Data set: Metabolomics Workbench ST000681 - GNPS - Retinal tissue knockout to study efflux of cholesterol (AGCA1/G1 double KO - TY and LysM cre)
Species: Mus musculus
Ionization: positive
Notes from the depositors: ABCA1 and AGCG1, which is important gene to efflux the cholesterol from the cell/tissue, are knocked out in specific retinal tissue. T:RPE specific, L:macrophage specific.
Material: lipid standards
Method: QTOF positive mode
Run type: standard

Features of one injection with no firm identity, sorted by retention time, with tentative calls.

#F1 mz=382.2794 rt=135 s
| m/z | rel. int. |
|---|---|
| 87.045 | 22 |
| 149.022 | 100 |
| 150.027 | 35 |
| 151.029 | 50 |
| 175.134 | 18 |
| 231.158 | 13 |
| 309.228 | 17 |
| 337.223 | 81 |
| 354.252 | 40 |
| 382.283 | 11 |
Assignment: By mass alone: 87.045 C4H7O2+. Formula: undetermined. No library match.

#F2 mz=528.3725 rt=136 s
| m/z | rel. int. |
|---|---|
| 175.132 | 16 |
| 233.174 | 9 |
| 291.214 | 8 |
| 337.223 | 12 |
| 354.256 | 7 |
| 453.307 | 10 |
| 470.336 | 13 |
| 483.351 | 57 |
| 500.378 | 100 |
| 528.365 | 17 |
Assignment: Losses from the precursor: CO to 500.378, CH3NO to 483.351. Formula: undetermined. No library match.

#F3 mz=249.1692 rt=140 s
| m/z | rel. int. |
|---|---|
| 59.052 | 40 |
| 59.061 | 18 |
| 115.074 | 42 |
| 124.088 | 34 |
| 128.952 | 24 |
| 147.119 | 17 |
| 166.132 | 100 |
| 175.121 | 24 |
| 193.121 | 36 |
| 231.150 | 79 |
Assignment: Tentative composition C12H25O5+. The call may need more than this one scan. Much of the strong signal is not assigned to this ion.

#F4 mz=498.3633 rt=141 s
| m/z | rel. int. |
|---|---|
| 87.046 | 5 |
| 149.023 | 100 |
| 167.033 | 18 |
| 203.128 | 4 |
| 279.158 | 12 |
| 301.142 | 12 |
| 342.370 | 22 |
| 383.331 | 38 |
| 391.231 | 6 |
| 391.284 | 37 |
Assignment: Tentative composition C24H52NO9+. The call may need more than this one scan.

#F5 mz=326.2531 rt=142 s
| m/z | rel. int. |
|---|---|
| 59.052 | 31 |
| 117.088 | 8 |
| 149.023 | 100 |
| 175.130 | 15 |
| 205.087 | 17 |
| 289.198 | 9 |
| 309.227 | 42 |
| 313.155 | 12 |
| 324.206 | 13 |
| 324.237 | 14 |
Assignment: Tentative composition C15H36NO6+. This scan alone may not settle the call.

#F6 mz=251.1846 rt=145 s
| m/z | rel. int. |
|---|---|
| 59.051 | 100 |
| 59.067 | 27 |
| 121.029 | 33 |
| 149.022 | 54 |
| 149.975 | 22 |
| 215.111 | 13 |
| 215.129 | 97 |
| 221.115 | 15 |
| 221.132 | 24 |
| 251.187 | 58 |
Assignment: Formula: undetermined. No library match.

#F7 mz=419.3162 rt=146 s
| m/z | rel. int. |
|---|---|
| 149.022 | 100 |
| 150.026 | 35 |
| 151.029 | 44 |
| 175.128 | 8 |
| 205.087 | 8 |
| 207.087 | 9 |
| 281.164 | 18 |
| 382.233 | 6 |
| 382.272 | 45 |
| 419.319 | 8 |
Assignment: Tentative composition C26H43O4+. Much of the strong signal is not assigned to this ion.

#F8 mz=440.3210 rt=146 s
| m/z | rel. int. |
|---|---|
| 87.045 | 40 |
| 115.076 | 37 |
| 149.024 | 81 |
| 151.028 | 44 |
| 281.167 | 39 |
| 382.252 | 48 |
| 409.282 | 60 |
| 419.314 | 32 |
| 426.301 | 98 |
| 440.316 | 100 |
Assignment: By mass alone: 115.076 C6H11O2+, 87.045 C4H7O2+. Formula: undetermined. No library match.

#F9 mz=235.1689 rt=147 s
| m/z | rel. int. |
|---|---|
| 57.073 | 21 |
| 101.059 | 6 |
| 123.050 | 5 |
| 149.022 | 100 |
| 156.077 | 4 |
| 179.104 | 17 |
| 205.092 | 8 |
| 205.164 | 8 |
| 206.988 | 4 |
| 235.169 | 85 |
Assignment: C15H23O2+; most likely C15H22O2 as [M+H]+. No structure assigned. Much of the strong signal is not assigned to this ion.

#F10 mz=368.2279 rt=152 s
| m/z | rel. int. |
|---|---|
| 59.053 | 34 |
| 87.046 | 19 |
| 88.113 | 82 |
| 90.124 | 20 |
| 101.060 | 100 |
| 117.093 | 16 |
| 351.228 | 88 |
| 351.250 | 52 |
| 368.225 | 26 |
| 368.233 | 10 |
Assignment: By mass alone: 101.060 C5H9O2+, 88.113 C5H14N+. Formula: undetermined. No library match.

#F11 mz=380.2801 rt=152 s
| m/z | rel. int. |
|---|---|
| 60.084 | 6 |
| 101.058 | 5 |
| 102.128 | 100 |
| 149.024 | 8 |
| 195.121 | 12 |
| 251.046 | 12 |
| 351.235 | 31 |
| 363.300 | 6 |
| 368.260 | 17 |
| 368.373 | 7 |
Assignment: Tentative composition C22H38NO4+. Likely class: Benzene and substituted derivatives.
Annotated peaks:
149.024 C8H5O3+
102.128 C6H16N+

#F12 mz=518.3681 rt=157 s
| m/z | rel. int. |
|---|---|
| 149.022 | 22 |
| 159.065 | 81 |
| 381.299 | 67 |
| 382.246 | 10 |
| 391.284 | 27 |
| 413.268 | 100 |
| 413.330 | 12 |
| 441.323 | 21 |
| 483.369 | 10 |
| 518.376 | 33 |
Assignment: Ion formula C27H52NO8+; adduct and structure open. This scan alone may not settle the call.
Annotated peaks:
391.284 C24H39O4+
381.299 C23H41O4+
159.065 C7H11O4+

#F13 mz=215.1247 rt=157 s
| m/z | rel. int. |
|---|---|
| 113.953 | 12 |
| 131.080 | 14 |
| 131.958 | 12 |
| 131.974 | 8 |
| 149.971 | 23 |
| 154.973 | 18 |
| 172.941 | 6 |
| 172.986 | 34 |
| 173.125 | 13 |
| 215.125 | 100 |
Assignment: Formula: undetermined. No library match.

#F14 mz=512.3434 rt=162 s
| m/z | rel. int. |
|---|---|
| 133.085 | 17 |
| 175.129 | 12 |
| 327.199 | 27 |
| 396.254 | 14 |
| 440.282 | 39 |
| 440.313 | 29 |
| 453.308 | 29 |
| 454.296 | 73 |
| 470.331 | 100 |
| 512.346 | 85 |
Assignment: Tentative composition C25H46N5O6+. The call may need more than this one scan.

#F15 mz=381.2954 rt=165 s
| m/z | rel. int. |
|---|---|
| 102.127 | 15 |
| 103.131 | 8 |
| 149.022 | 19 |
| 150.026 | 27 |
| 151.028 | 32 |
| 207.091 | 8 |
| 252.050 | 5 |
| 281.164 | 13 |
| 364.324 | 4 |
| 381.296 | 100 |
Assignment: By mass alone: 102.127 C6H16N+. Formula: undetermined. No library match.

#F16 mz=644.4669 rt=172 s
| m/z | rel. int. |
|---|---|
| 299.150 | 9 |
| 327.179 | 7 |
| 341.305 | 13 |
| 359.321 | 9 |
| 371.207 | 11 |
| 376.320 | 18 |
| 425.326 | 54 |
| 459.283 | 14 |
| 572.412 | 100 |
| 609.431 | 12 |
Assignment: Losses from the precursor: H2O + NH3 to 609.431. Tentative formulas, best first: C34H66N3O6S+, score 0.55. Under C34H66N3O6S+: main product ions: 609.431 C34H61N2O5S+, 425.326 C25H45O5+, 376.320 C24H42NO2+, 341.305 C21H41O3+. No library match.

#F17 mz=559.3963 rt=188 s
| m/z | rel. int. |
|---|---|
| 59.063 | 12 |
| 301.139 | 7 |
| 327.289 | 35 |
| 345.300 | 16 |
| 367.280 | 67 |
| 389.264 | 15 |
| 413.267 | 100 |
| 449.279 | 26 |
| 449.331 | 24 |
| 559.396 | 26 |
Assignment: Tentative formulas, best first: C29H55N2O8+, score 0.13. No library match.

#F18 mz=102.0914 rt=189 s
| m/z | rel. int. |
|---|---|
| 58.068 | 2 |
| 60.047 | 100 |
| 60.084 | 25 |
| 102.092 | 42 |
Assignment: Tentative composition C5H12NO+.

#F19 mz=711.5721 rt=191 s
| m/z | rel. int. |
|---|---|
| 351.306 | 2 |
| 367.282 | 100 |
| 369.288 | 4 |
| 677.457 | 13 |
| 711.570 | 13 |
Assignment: A weak lead: MG 17:0, C20H40O4, [2M+Na]+. This ion alone may not settle the call.
Annotated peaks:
711.570 precursor
367.282 C20H40NaO4+

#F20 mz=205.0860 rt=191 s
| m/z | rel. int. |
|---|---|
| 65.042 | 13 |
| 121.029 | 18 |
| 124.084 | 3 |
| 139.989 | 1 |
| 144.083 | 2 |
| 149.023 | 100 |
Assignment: Likely Monobutyl phthalate, CCCCOC(=O)c1ccccc1C(=O)O (C12H14O4, [M+H-H2O]+). Likely class: Benzene and substituted derivatives. This scan alone may not settle the call.
Annotated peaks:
149.023 C8H5O3+ from *C(=O)c1ccccc1C(=O)O
Chance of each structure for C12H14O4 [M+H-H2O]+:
Monobutyl phthalate, CCCCOC(=O)c1ccccc1C(=O)O 84%
none of these 16%

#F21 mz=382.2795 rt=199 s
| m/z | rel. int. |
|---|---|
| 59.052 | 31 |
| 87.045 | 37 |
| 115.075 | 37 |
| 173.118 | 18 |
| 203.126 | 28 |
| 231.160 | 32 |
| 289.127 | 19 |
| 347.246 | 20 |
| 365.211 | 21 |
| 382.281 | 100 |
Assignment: Tentative composition C18H40NO7+.

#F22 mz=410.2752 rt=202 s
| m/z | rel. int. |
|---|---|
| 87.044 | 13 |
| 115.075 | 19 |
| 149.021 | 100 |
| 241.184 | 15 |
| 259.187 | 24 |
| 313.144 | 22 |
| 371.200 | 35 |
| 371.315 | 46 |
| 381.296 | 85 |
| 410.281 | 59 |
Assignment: By mass alone: 87.044 C4H7O2+. Formula: undetermined. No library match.

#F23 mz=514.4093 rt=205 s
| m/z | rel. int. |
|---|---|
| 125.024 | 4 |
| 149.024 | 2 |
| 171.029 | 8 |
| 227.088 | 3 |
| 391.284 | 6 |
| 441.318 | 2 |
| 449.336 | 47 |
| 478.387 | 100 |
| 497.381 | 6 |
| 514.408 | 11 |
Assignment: Tentative composition C29H56NO6+.
Annotated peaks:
514.408 precursor
497.381 C29H53O6+ (NH3 lost)
478.387 C29H52NO4+ (2 H2O lost)
171.029 C7H7O5+
125.024 C6H5O3+

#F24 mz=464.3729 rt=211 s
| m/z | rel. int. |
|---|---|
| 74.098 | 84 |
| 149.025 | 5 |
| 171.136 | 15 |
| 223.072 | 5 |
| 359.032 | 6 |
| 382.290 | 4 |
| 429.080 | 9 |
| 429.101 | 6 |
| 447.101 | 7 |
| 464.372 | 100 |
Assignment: Tentative composition C28H50NO4+. This scan alone may not settle the call.

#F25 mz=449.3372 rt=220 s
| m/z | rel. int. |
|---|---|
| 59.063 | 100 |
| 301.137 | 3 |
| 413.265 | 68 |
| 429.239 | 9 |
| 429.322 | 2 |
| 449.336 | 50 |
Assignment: Ion formula C26H45N2O4+; adduct and structure open. This ion alone may not settle the call. Much of the strong signal is not assigned to this ion.

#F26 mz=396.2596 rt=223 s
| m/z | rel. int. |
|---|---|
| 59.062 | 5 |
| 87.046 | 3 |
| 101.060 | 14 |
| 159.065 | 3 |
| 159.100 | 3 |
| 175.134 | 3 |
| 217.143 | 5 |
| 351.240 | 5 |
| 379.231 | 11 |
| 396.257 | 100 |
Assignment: Tentative formulas, best first: C18H38NO8+, score 0.71. Under C18H38NO8+: assigned ions: 379.231 C18H35O8+, 217.143 C11H21O4+, 159.100 C8H15O3+, 159.065 C7H11O4+, 101.060 C5H9O2+. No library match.

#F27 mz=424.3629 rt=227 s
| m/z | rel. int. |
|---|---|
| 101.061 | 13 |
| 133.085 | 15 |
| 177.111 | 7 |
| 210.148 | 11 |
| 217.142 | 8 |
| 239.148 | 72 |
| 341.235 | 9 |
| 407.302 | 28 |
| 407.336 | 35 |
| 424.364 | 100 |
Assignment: Likely Laureth-5, CCCCCCCCCCCCOCCOCCOCCOCCOCCO or a close isomer (C22H46O6, [M+NH4]+). Likely class: Organooxygen compounds.
Annotated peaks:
424.364 precursor
407.336 C22H47O6+ (NH3 lost)
239.148 C10H23O6+
210.148 C12H20NO2+
Chance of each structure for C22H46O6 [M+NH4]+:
Laureth-5, CCCCCCCCCCCCOCCOCCOCCOCCOCCO 79%
none of these 21%

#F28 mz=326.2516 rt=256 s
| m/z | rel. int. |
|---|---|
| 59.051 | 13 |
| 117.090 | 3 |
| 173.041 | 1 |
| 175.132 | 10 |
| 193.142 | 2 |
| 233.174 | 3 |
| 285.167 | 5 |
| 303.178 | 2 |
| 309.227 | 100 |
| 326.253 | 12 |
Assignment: C15H36NO6+; most likely C15H32O6 as [M+NH4]+. No structure assigned.
Annotated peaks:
326.253 precursor
309.227 C15H33O6+ (NH3 lost)
175.132 C9H19O3+
Chance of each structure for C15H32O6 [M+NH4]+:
OCCCOCCCOCCCOCCCOCCCO 18%
PPG (5), CC(O)COC(C)COC(C)COC(C)COC(C)CO 10%
CC(O)COCC(C)OC(C)COCC(C)OC(C)CO 7%
none of these 65%

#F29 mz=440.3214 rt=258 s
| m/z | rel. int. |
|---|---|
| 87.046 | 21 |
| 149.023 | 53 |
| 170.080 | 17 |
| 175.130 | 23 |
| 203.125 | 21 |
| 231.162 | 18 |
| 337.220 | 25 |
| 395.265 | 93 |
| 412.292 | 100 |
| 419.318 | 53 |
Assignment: Losses from the precursor: C2H7N to 395.265. Formula: undetermined. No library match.

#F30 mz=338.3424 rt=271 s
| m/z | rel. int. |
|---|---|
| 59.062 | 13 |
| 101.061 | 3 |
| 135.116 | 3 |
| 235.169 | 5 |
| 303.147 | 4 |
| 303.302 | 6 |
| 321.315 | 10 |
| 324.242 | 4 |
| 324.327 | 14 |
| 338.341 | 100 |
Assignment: C22H44NO+; most likely C22H43NO as [M+H]+. No structure assigned.
